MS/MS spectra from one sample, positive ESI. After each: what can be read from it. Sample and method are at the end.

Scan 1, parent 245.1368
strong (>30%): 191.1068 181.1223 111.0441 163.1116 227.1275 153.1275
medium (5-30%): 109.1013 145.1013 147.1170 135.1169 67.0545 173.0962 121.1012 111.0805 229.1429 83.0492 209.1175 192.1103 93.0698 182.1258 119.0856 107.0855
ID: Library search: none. No confident formula. Mass differences fit H2O to 227.1275. By mass alone: 147.1170 C11H15+, 145.1013 C11H13+, 135.1169 C10H15+, 121.1012 C9H13+, 119.0856 C9H11+, 109.1013 C8H13+, 107.0855 C8H11+, 93.0698 C7H9+, 67.0545 C5H7+. tR 185 s.

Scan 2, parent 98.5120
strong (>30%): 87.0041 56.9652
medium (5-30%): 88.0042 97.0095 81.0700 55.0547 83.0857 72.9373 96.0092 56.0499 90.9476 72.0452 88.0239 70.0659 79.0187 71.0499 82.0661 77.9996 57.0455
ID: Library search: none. No confident formula. tR 185 s.

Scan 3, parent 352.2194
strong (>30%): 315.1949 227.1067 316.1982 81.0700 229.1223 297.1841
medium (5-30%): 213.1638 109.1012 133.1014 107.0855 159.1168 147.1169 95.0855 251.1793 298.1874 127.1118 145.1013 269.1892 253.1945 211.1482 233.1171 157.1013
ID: Probably not a sample metabolite as such: calcium adduct ion, CaC15H38NO3S+. tR 187 s.

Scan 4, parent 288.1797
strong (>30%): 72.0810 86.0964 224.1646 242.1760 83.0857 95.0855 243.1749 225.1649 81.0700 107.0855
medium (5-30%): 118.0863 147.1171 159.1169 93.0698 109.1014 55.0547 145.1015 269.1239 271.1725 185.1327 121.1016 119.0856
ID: Best ion formula, uncertain: C14H26NO5+. tR 188 s.
Peak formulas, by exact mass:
242.1760 = C13H24NO3+ (CH2O2 lost)
224.1646 = C13H22NO2+ (CH2O2 + H2O lost)
159.1169 = C12H15+ (C2H11NO5 lost)
147.1171 = C11H15+ (C3H11NO5 lost)
145.1015 = C11H13+ (C3H13NO5 lost)
121.1016 = C9H13+ (C5H13NO5 lost)
119.0856 = C9H11+ (C5H15NO5 lost)
118.0863 = C5H12NO2+ (C9H14O3 lost)
109.1014 = C8H13+ (C6H13NO5 lost)
107.0855 = C8H11+ (C6H15NO5 lost)
95.0855 = C7H11+ (C7H15NO5 lost)
93.0698 = C7H9+ (C7H17NO5 lost)
86.0964 = C5H12N+
83.0857 = C6H11+
81.0700 = C6H9+
72.0810 = C4H10N+
55.0547 = C4H7+

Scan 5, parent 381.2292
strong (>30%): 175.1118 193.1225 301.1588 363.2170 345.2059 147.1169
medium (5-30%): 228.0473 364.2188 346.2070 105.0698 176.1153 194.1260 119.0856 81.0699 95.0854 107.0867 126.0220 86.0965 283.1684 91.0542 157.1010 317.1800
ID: Ion C21H33O6+, likely [M+H]+ of C21H32O6; structure open. tR 190 s.
Peak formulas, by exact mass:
363.2170 = C21H31O5+ (H2O lost)
345.2059 = C21H29O4+ (2 H2O lost)
283.1684 = C19H23O2+ (C2H10O4 lost)
193.1225 = C12H17O2+ (C9H16O4 lost)
175.1118 = C12H15O+
157.1010 = C12H13+
147.1169 = C11H15+
119.0856 = C9H11+
105.0698 = C8H9+
95.0854 = C7H11+
91.0542 = C7H7+
81.0699 = C6H9+

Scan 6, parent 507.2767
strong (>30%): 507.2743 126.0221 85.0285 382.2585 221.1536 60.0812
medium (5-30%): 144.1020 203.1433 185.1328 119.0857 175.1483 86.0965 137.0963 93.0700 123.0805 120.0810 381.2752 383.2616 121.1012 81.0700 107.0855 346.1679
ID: Ion C23H43N2O8S+, likely [M+H]+ of C23H42N2O8S; structure open. tR 190 s.
Peak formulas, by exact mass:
507.2743 = precursor
382.2585 = C21H36NO5+ (C2H7NO3S lost)
381.2752 = C21H37N2O4+ (C2H6O4S lost)
346.1679 = C16H28NO5S+ (C7H15NO3 lost)
221.1536 = C14H21O2+
203.1433 = C14H19O+
185.1328 = C14H17+
175.1483 = C13H19+
144.1020 = C7H14NO2+
137.0963 = C9H13O+
126.0221 = C2H8NO3S+
123.0805 = C8H11O+
121.1012 = C9H13+
120.0810 = C8H10N+
119.0857 = C9H11+
107.0855 = C8H11+
93.0700 = C7H9+
86.0965 = C5H12N+
85.0285 = C4H5O2+
81.0700 = C6H9+
60.0812 = C3H10N+
Ranked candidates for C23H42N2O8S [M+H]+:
C[N+](C)(C)CC(CC(=O)[O-])OC(=O)CCCCCCCC=CCCCC(=O)NCCS(=O)(=O)O (in silico), p=0.11
not listed, p=0.89

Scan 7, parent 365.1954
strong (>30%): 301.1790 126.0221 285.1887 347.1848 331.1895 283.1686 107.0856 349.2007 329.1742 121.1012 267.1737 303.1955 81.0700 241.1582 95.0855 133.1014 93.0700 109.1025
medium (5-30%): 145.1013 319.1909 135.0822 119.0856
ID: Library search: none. No confident formula. Mass differences fit H2O to 347.1848, 2 H2O to 329.1742, CH2O2 to 319.1909, CH2O2 + H2O to 301.1790. By mass alone: 145.1013 C11H13+, 133.1014 C10H13+, 121.1012 C9H13+, 119.0856 C9H11+, 107.0856 C8H11+, 95.0855 C7H11+, 93.0700 C7H9+, 81.0700 C6H9+. tR 192 s.

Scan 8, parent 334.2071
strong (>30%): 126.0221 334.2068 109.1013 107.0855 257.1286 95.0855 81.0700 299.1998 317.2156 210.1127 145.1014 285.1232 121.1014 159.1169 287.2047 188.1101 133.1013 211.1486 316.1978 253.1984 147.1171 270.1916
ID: Best ion formula, uncertain: C20H29O4+. The selected precursor is its M+1 isotope peak. tR 192 s.

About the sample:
Species: Mus musculus
Mass spectrometer: Q-Exactive
Preparation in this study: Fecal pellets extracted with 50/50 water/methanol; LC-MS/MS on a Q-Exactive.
Run details: cage: 9; treatment: intermittent hypoxia (IHH); time: collection 6; dose: 4 weeks; latitude and longitude as deposited: 32.84 N, 117.26 W; medium: high-fat diet; extract: 50/50 water/methanol; material: feces; setting: In chamber; genotype: LDLR knockout
Data set: Mouse Fecal Metabolites
